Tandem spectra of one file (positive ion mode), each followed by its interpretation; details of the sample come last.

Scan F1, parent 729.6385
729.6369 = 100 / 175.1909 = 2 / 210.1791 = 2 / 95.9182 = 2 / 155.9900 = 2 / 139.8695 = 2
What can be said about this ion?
Composition C45H86NaO5+; not identified further. Another ion of the same compound would help confirm this.

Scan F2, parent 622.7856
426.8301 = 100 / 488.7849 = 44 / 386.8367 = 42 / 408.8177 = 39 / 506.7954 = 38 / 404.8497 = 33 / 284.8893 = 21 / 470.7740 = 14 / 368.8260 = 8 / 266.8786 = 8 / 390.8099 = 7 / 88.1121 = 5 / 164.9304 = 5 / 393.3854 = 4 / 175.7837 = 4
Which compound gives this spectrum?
Likely inorganic or metal-containing ion.

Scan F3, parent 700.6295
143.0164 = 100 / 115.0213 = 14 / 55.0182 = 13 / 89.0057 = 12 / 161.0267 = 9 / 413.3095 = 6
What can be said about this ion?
Best ion formula, uncertain: C42H86NO4S+.
Peak formulas, by exact mass: 55.0182 C3H3O+; 89.0057 C3H5OS+; 115.0213 C5H7OS+; 143.0164 C6H7O2S+; 161.0267 C6H9O3S+
Candidates for C42H82O4S [M+NH4]+, with the chance of each: CC(C)CCCCCCCCCCCCCCCOC(=O)CCSCCC(=O)OCCCCCCCCCCCCCCCC(C)C (20%); octadecyl 3-(3-octadecoxy-3-oxopropyl)sulfanylpropanoate, CCCCCCCCCCCCCCCCCCOC(=O)CCSCCC(=O)OCCCCCCCCCCCCCCCCCC (11%); CCCCCCCCC(CCCCCCCC)COC(=O)CCSCCC(=O)OCC(CCCCCCCC)CCCCCCCC (7%); other (62%)

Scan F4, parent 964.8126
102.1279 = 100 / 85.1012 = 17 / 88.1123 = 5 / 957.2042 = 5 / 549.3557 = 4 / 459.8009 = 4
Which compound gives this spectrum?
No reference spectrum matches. No formula scored well. By mass alone: 102.1279 C6H16N+, 88.1123 C5H14N+, 85.1012 C6H13+.

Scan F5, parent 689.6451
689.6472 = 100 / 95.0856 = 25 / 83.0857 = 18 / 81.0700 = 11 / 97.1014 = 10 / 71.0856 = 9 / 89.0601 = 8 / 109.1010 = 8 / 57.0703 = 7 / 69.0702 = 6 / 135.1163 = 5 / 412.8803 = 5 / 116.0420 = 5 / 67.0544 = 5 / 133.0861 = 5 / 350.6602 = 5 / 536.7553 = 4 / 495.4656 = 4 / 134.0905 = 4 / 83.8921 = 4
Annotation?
Best ion formula, uncertain: C45H85O4+.
Peak formulas, by exact mass: 57.0703 C4H9+; 67.0544 C5H7+; 69.0702 C5H9+; 71.0856 C5H11+; 81.0700 C6H9+; 83.0857 C6H11+; 95.0856 C7H11+; 97.1014 C7H13+; 109.1010 C8H13+; 135.1163 C10H15+; 689.6472 C45H85O4+ (precursor)

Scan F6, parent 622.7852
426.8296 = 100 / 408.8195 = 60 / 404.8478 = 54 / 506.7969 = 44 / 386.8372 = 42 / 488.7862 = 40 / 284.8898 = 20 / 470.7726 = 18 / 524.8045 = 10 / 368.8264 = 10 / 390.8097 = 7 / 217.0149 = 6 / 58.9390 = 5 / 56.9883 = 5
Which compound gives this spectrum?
Likely inorganic or metal-containing ion.

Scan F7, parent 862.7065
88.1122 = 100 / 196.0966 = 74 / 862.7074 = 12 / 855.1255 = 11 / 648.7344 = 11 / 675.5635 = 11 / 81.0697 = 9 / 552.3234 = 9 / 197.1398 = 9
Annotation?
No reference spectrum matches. No formula scored well. By mass alone: 88.1122 C5H14N+, 81.0697 C6H9+.

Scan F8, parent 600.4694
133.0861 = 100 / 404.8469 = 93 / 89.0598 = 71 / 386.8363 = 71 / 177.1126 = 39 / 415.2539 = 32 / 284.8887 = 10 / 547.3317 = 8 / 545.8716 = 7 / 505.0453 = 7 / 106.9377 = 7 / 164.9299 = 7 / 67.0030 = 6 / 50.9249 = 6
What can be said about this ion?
[M+NH4]+ of C30H62O10; probably Polidocanol, CCCCCCCCCCCCOCCOCCOCCOCCOCCOCCOCCOCCOCCO or a near isomer.
Peak formulas, by exact mass: 67.0030 H3O4+; 89.0598 C4H9O2+; 133.0861 C6H13O3+; 177.1126 C8H17O4+; 415.2539 C18H39O10+
Candidates for C30H62O10 [M+NH4]+, with the chance of each: Polidocanol, CCCCCCCCCCCCOCCOCCOCCOCCOCCOCCOCCOCCOCCO (88%); other (12%)

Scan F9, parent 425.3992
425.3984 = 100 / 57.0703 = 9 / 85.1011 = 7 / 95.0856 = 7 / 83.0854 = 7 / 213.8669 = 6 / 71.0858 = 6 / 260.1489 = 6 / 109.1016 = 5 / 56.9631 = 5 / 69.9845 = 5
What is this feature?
Best ion formula, uncertain: C27H53O3+.
Peak formulas, by exact mass: 57.0703 C4H9+; 71.0858 C5H11+; 83.0854 C6H11+; 85.1011 C6H13+; 95.0856 C7H11+; 109.1016 C8H13+; 425.3984 C27H53O3+ (precursor)

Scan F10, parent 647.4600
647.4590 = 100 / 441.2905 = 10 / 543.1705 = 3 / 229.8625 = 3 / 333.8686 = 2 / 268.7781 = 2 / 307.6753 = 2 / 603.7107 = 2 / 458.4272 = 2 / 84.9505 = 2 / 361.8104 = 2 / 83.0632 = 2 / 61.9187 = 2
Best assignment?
Best ion formula, uncertain: C42H64O3P+.

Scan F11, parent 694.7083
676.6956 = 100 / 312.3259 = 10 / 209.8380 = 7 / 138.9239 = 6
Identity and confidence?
Likely the lipid Cer 45:0;O2 (C45H91NO3, [M+H]+).
Peak formulas, by exact mass: 312.3259 C20H42NO+; 676.6956 C45H90NO2+ (loss of H2O)

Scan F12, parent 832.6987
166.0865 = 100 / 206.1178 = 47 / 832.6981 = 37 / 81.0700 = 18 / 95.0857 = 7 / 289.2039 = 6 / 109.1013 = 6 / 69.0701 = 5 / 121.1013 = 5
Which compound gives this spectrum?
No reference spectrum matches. No formula scored well. By mass alone: 109.1013 C8H13+, 95.0857 C7H11+, 81.0700 C6H9+, 69.0701 C5H9+.

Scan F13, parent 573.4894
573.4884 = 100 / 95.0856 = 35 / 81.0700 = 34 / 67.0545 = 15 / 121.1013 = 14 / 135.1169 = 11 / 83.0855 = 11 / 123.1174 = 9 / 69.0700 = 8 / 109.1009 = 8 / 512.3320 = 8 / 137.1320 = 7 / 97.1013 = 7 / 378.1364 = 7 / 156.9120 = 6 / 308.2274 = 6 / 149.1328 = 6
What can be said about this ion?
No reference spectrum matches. Candidate ion formulas, none certain: C37H65O4+ (score 0.81, explains 75%). Top candidate: [M+H]+ of C37H64O4. If C37H65O4+: peaks explained: 149.1328 C11H17+, 137.1320 C10H17+, 135.1169 C10H15+, 123.1174 C9H15+, 121.1013 C9H13+, 109.1009 C8H13+, 97.1013 C7H13+, 95.0856 C7H11+, 83.0855 C6H11+, 81.0700 C6H9+, 69.0700 C5H9+, 67.0545 C5H7+.

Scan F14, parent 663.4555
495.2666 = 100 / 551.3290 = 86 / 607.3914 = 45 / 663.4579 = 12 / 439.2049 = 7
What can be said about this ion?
Likely Tris(2,4-di-tert-butylphenyl)phosphate, CC(C)(C)c1ccc(OP(=O)(Oc2ccc(C(C)(C)C)cc2C(C)(C)C)Oc2ccc(C(C)(C)C)cc2C(C)(C)C)c(C(C)(C)C)c1 (C42H63O4P, [M+H]+). Class: Organic phosphoric acids and derivatives.
Peak formulas, by exact mass: 439.2049 C26H32O4P+; 495.2666 C30H40O4P+; 551.3290 C34H48O4P+; 607.3914 C38H56O4P+ (loss of C4H8); 663.4579 C42H64O4P+ (precursor)
Candidates for C42H63O4P [M+H]+, with the chance of each: Tris(2,4-di-tert-butylphenyl)phosphate, CC(C)(C)c1ccc(OP(=O)(Oc2ccc(C(C)(C)C)cc2C(C)(C)C)Oc2ccc(C(C)(C)C)cc2C(C)(C)C)c(C(C)(C)C)c1 (80%); tris(3,5-ditert-butylphenyl) phosphate, CC(C)(C)c1cc(OP(=O)(Oc2cc(C(C)(C)C)cc(C(C)(C)C)c2)Oc2cc(C(C)(C)C)cc(C(C)(C)C)c2)cc(C(C)(C)C)c1 (4%); other (16%)

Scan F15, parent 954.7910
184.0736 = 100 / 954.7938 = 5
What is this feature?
Ion C56H109NO8P+, likely [M+H]+ of C56H108NO8P; structure open.
Peak formulas, by exact mass: 184.0736 C5H15NO4P+; 954.7938 C56H109NO8P+ (precursor)

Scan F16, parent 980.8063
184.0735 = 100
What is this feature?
Likely the lipid PC 50:3 (C58H110NO8P, [M+H]+). A better scan would help confirm this.
Peak formulas, by exact mass: 184.0735 C5H15NO4P+

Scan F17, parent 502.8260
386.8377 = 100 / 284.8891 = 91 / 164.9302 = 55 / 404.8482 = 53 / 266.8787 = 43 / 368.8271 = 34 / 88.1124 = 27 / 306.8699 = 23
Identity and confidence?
Likely inorganic or metal-containing ion.

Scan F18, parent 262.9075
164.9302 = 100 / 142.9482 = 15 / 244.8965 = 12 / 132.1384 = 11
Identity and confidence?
Likely inorganic or metal-containing ion.

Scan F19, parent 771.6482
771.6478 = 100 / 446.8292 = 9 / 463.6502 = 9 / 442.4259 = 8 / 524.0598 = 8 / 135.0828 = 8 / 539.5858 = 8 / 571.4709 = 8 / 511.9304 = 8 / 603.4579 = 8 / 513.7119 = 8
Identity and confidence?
Composition C47H88NaO6+; not identified further. Another ion of the same compound would help confirm this.

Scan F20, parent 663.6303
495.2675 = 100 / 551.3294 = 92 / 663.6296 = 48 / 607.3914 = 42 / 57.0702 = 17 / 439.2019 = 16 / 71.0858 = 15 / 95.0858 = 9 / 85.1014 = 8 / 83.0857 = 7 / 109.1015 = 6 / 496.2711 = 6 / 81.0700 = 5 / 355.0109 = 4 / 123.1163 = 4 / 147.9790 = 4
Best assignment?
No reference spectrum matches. No formula scored well. By mass alone: 109.1015 C8H13+, 95.0858 C7H11+, 85.1014 C6H13+, 83.0857 C6H11+, 71.0858 C5H11+, 57.0702 C4H9+.

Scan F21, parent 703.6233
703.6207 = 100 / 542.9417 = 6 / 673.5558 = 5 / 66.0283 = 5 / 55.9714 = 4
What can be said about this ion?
Composition C43H84NaO5+; not identified further. Another ion of the same compound would help confirm this.

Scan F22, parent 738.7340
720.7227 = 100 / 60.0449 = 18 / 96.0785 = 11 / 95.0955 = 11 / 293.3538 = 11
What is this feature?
A weak lead: Cer 47:0;O3, C47H95NO4, [M+H]+.
Peak formulas, by exact mass: 60.0449 C2H6NO+; 720.7227 C47H94NO3+ (loss of H2O)

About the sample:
Source: Homo sapiens
Instrument: Thermo Q Exactive Orbitrap
Study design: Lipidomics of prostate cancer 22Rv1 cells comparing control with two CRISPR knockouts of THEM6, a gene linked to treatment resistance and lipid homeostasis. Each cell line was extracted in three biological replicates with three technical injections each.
This injection: extract: butanol-methanol 1:1; strain: 22Rv1; material: prostate cancer cells; genotype: THEM6 knockout 1 (CRISPR); condition: 22rv1_T6_KO1
Project: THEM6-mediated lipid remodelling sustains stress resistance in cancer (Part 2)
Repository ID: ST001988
